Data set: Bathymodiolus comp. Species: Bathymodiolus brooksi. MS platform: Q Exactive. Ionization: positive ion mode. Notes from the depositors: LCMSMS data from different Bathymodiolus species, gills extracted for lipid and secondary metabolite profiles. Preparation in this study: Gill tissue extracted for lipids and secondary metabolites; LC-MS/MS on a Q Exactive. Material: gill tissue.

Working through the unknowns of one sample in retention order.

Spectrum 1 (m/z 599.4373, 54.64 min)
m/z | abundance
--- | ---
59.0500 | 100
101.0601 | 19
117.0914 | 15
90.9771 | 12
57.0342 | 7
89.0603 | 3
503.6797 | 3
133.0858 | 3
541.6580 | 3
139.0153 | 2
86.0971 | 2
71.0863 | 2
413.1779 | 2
Tentatively CC(O)COC(C)COC(C)COC(C)COC(C)COCC(C)OCC(C)OCC(C)OCC(C)OCC(C)O or a related isomer (C30H62O11, [M+H]+). (p = 0.52).
Peak formulas, by exact mass: m/z 117.0914 C6H13O2+ | m/z 101.0601 C5H9O2+ | m/z 59.0500 C3H7O+ | m/z 57.0342 C3H5O+
Ranked candidates for C30H62O11 [M+H]+: 30% PPG (10), CC(O)COC(C)COC(C)COC(C)COC(C)COC(C)COC(C)COC(C)COC(C)COC(C)CO | 13% CC(O)COC(C)COC(C)COC(C)COC(C)COCC(C)OCC(C)OCC(C)OCC(C)OCC(C)O | 57% other

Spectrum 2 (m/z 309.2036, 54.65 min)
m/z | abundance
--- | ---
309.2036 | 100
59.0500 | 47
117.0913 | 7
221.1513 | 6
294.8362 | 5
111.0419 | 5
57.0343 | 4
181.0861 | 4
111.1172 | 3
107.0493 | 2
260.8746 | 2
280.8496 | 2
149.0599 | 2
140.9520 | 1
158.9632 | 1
Tentatively 2,2,4-Trimethyl-1,3-pentadienol diisobutyrate, CC(C)C(=O)OCC(C)(C)C(OC(=O)C(C)C)C(C)C or a related isomer (C16H30O4, [M+Na]+). (p = 0.61).
Peak formulas, by exact mass: m/z 309.2036 precursor | m/z 221.1513 C12H22NaO2+ (C4H8O2 lost) | m/z 117.0913 C6H13O2+ | m/z 111.1172 C8H15+ | m/z 111.0419 C4H8NaO2+ | m/z 107.0493 C7H7O+ | m/z 59.0500 C3H7O+ | m/z 57.0343 C3H5O+
Ranked candidates for C16H30O4 [M+Na]+: 30% 2,2,4-Trimethyl-1,3-pentadienol diisobutyrate, CC(C)C(=O)OCC(C)(C)C(OC(=O)C(C)C)C(C)C | 70% other

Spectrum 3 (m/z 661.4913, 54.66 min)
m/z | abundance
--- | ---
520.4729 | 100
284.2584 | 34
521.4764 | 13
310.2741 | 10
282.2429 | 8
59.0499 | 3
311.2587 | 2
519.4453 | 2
Ion C35H70N2O7P+, likely [M+H]+ of C35H69N2O7P; structure open. (p = 0.84).
Peak formulas, by exact mass: m/z 520.4729 C33H62NO3+ | m/z 310.2741 C19H36NO2+ | m/z 284.2584 C17H34NO2+ | m/z 282.2429 C17H32NO2+

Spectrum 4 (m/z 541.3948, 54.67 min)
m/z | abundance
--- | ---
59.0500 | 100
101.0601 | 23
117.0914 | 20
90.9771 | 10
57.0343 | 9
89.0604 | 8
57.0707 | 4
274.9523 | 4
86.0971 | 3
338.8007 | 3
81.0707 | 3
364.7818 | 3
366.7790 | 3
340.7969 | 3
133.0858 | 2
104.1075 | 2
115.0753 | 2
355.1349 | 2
Tentatively PPG (9), CC(O)COC(C)COC(C)COC(C)COC(C)COC(C)COC(C)COC(C)COC(C)CO (C27H56O10, [M+H]+). (p = 0.62).
Peak formulas, by exact mass: m/z 117.0914 C6H13O2+ | m/z 101.0601 C5H9O2+ | m/z 89.0604 C4H9O2+ | m/z 59.0500 C3H7O+ | m/z 57.0343 C3H5O+
Ranked candidates for C27H56O10 [M+H]+: 62% PPG (9), CC(O)COC(C)COC(C)COC(C)COC(C)COC(C)COC(C)COC(C)COC(C)CO | 38% other

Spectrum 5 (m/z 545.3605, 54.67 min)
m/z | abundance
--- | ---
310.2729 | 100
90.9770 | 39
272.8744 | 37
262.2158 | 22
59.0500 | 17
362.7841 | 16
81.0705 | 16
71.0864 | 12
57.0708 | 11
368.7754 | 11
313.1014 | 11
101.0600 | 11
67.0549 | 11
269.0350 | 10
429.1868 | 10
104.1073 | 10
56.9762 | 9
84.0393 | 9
Fragments with one fitting formula: 104.1073 C5H14NO+, 101.0600 C5H9O2+, 81.0705 C6H9+. No formula scored well. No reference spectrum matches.

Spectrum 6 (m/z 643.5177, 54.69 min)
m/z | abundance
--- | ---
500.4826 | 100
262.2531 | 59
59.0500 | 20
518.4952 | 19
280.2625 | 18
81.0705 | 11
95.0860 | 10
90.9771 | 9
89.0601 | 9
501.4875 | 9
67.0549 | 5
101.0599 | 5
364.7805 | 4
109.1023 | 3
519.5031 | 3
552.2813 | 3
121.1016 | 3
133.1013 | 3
The ion is C36H72N2O5P+.

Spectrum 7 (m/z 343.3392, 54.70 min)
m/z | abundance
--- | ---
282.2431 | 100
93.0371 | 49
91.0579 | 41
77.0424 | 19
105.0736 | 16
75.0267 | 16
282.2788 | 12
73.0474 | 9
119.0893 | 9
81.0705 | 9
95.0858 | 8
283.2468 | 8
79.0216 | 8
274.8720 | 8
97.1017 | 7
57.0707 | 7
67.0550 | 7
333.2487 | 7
Fragments with one fitting formula: 97.1017 C7H13+, 95.0858 C7H11+, 81.0705 C6H9+. No formula scored well. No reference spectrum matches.

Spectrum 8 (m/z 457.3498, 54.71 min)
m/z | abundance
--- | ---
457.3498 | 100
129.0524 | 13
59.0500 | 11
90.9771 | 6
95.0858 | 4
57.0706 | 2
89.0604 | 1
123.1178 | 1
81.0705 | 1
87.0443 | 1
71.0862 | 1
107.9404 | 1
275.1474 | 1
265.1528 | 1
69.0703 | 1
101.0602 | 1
Fragments with one fitting formula: 101.0602 C5H9O2+, 95.0858 C7H11+, 89.0604 C4H9O2+, 87.0443 C4H7O2+, 81.0705 C6H9+, 71.0862 C5H11+, 69.0703 C5H9+. No formula scored well. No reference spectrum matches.

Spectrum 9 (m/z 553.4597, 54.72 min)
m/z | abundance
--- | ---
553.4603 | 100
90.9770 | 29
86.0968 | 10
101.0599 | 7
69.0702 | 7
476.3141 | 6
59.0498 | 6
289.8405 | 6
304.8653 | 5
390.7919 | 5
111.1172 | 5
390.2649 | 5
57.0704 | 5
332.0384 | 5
Fragments with one fitting formula: 111.1172 C8H15+, 101.0599 C5H9O2+, 86.0968 C5H12N+, 69.0702 C5H9+, 59.0498 C3H7O+, 57.0704 C4H9+. Often a marker: 86.0968 (leucine or isoleucine immonium); isomers are possible. No formula scored well. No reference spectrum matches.

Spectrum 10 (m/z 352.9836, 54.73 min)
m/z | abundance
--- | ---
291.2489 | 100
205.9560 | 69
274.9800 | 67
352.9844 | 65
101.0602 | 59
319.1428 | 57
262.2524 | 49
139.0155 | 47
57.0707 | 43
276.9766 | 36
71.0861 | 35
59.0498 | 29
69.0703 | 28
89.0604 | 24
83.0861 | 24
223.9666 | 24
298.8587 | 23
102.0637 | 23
Fragments with one fitting formula: 101.0602 C5H9O2+, 89.0604 C4H9O2+, 83.0861 C6H11+, 71.0861 C5H11+, 69.0703 C5H9+, 59.0498 C3H7O+. Often a marker: 89.0604 (polyethylene glycol unit); isomers are possible. No formula scored well. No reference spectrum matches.

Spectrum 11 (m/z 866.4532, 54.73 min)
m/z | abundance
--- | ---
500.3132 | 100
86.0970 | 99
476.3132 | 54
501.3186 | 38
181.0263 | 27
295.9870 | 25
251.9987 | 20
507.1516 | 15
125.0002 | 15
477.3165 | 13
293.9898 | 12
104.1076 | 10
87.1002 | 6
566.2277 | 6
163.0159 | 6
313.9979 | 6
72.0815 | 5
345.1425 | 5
Fragments with one fitting formula: 104.1076 C5H14NO+, 86.0970 C5H12N+, 72.0815 C4H10N+. No formula scored well. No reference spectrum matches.

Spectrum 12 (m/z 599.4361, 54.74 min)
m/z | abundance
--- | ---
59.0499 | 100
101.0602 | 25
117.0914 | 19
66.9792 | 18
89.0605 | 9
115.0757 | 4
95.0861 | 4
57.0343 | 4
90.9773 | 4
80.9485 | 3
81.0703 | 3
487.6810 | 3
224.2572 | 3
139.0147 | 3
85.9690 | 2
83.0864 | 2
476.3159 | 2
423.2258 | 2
Tentatively CC(O)COC(C)COC(C)COC(C)COC(C)COCC(C)OCC(C)OCC(C)OCC(C)OCC(C)O or a related isomer (C30H62O11, [M+H]+). (p = 0.52).
Peak formulas, by exact mass: m/z 117.0914 C6H13O2+ | m/z 115.0757 C6H11O2+ | m/z 101.0602 C5H9O2+ | m/z 95.0861 C7H11+ | m/z 89.0605 C4H9O2+ | m/z 59.0499 C3H7O+ | m/z 57.0343 C3H5O+
Ranked candidates for C30H62O11 [M+H]+: 30% PPG (10), CC(O)COC(C)COC(C)COC(C)COC(C)COC(C)COC(C)COC(C)COC(C)COC(C)CO | 13% CC(O)COC(C)COC(C)COC(C)COC(C)COCC(C)OCC(C)OCC(C)OCC(C)OCC(C)O | 57% other

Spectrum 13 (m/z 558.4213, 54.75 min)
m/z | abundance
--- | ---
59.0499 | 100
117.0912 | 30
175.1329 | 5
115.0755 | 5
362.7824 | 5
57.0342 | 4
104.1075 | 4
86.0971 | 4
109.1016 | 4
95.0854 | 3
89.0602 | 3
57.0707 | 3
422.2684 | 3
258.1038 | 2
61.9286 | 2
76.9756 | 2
Tentatively PPG (9), CC(O)COC(C)COC(C)COC(C)COC(C)COC(C)COC(C)COC(C)COC(C)CO (C27H56O10, [M+NH4]+). (p = 0.58).
Peak formulas, by exact mass: m/z 175.1329 C9H19O3+ | m/z 117.0912 C6H13O2+ | m/z 115.0755 C6H11O2+ | m/z 59.0499 C3H7O+ | m/z 57.0342 C3H5O+
Ranked candidates for C27H56O10 [M+NH4]+: 58% PPG (9), CC(O)COC(C)COC(C)COC(C)COC(C)COC(C)COC(C)COC(C)COC(C)CO | 42% other

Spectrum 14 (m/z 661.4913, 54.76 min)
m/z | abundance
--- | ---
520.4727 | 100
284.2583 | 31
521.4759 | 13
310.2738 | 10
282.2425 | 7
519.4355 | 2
Ion C35H70N2O7P+, likely [M+H]+ of C35H69N2O7P; structure open. (p = 0.84).
Peak formulas, by exact mass: m/z 520.4727 C33H62NO3+ | m/z 284.2583 C17H34NO2+

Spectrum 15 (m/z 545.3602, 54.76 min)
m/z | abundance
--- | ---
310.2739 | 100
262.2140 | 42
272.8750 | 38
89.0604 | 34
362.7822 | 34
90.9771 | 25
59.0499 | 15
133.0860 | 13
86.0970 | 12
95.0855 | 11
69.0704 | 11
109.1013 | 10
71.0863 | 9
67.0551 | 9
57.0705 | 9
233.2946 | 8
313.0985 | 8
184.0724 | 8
Tentative composition C28H53N2O6S+. This spectrum alone may not be enough to confirm it.
